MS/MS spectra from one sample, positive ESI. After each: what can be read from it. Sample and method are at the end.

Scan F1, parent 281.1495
136.0761	100	C8H10NO+ (loss of C6H11NO3)
72.0811	71	C4H10N+
281.1496	52	C14H21N2O4+ precursor
137.0793	10
182.0817	8	C9H12NO3+ (loss of C5H9NO)
55.0547	7	C4H7+
123.0794	7
235.1442	7	C13H19N2O2+ (loss of CH2O2)
70.0654	6	C4H8N+
101.0599	5	C5H9O2+ (loss of C9H12N2O2)
Result: [M+H]+ of C14H20N2O4; a weak lead is Val-Tyr, CC(C)C(N)C(=O)NC(Cc1ccc(O)cc1)C(=O)O or something close to it. Likely class: Carboxylic acids and derivatives. tR 0.6 min.
Chance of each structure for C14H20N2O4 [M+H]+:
Val-Tyr, CC(C)C(N)C(=O)NC(Cc1ccc(O)cc1)C(=O)O (0.22)
Tyrosyl-Valine, CC(C)C(NC(=O)C(N)Cc1ccc(O)cc1)C(=O)O (0.05)
something else (0.73)

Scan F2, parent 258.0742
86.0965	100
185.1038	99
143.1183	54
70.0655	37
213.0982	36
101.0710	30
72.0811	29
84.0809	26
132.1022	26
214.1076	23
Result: Tentative composition C12H13NNaO4+. Another ion of the same compound would help confirm this. Much of the strong signal is not assigned to this ion. tR 0.6 min.

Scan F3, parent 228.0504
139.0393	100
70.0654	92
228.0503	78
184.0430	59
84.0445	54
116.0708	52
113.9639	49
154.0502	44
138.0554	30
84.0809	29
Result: C9H10NO6+; most likely C9H9NO6 as [M+H]+. No structure assigned. tR 0.6 min.

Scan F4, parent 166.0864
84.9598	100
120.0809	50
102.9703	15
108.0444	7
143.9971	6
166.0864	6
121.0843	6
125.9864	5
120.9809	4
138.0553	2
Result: Composition C9H12NO2+; not identified further. Much of the strong signal is not assigned to this ion. tR 0.7 min.

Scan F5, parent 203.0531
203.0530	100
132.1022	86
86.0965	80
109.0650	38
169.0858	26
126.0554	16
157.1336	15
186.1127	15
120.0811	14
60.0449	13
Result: Tentative composition C7H8N4NaO2+. Another ion of the same compound would help confirm this. Much of the strong signal is not assigned to this ion. tR 0.6 min.

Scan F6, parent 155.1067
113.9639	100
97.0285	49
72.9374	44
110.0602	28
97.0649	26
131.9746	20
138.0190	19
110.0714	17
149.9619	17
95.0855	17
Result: Losses from the precursor: C2H4O2 to 95.0855. Fragments with one fitting formula: 110.0714 C5H8N3+, 110.0602 C6H8NO+, 97.0649 C6H9O+, 97.0285 C5H5O2+, 95.0855 C7H11+. Commonly read as 110.0714 (histidine immonium), though other structures fit. Formula: undetermined. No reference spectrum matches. tR 0.6 min.

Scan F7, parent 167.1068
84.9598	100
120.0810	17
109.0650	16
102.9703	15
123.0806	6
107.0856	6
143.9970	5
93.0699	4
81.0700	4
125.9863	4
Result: Fragments with one fitting formula: 123.0806 C8H11O+, 120.0810 C8H10N+, 109.0650 C7H9O+, 107.0856 C8H11+. Commonly read as 120.0810 (phenylalanine immonium), though other structures fit. Formula: undetermined. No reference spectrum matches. tR 0.7 min.

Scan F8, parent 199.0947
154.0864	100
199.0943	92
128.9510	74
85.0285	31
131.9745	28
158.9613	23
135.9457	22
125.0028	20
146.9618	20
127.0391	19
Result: Fragments with one fitting formula: 154.0864 C8H12NO2+, 127.0391 C6H7O3+, 85.0285 C4H5O2+. Formula: undetermined. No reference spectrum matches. tR 0.7 min.

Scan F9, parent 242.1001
242.1000	100	C9H17NNaO5+ precursor
197.1289	18
86.0965	16	C5H12N+ (loss of C4H5NaO5)
224.0901	10	C9H15NNaO4+ (loss of H2O)
84.0445	10	C4H6NO+ (loss of C5H11NaO4)
112.0370	8	C3H7NNaO2+ (loss of C6H10O3)
153.0524	8	C6H10NaO3+ (loss of C3H7NO2)
132.1022	8	C6H14NO2+ (loss of C3H3NaO3)
129.0660	7
225.1233	6
Result: Composition C9H17NNaO5+; not identified further. tR 0.6 min.

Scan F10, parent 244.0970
244.0969	100	C14H14NO3+ precursor
123.0443	12	C7H7O2+ (loss of C7H7NO)
170.0562	8
108.0444	8	C6H6NO+ (loss of C8H8O2)
86.0965	7
122.0602	5	C7H8NO+ (loss of C7H6O2)
132.1021	3
126.0554	3	C6H8NO2+ (loss of C8H6O)
84.0444	3	C4H6NO+ (loss of C10H8O2)
188.0667	2
Result: C14H14NO3+; most likely C14H13NO3 as [M+H]+. No structure assigned. This scan alone may not settle the call. tR 0.7 min.

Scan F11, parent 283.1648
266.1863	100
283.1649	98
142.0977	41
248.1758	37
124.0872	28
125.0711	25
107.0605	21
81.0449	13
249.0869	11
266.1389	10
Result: Tentative composition C14H23N2O4+. This scan alone may not settle the call. tR 0.7 min.

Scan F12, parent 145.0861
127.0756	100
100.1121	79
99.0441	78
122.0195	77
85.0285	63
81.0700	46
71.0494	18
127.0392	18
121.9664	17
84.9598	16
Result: Losses from the precursor: H2O to 127.0756, C2H6O to 99.0441, CH2O2 + H2O to 81.0700. Fragments with one fitting formula: 127.0756 C7H11O2+, 99.0441 C5H7O2+, 85.0285 C4H5O2+, 81.0700 C6H9+, 71.0494 C4H7O+. Formula: undetermined. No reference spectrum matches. tR 0.7 min.

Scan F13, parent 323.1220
323.1213	100	C13H20N2NaO6+ precursor
262.1187	21
120.0810	15	C8H10N+
72.0811	14	C4H10N+
227.1029	14	C10H15N2O4+ (loss of C3H5NaO2)
226.0686	14	C8H13NNaO5+ (loss of C5H7NO)
116.0707	14	C5H10NO2+
84.0809	13	C5H10N+
86.0966	13	C5H12N+
70.0653	12	C4H8N+
Result: Tentative composition C13H20N2NaO6+. Another ion of the same compound would help confirm this. tR 0.6 min.

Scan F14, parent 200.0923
154.0864	100	C8H12NO2+ (loss of CH2O2)
128.9510	34
131.9746	27
200.0924	27	C9H14NO4+ precursor
86.0966	23	C5H12N+ (loss of C4H2O4)
156.1022	23	C8H14NO2+ (loss of CO2)
126.0916	18	C7H12NO+ (loss of C2H2O3)
146.9614	15
155.0705	15	C8H11O3+ (loss of CH3NO)
182.0817	14	C9H12NO3+ (loss of H2O)
Result: Tentative composition C9H14NO4+. Likely class: Carboxylic acids and derivatives. tR 0.6 min.

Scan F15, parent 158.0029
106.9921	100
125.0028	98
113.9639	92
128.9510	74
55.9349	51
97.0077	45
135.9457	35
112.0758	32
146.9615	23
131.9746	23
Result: Likely inorganic or metal-containing ion. tR 0.6 min.

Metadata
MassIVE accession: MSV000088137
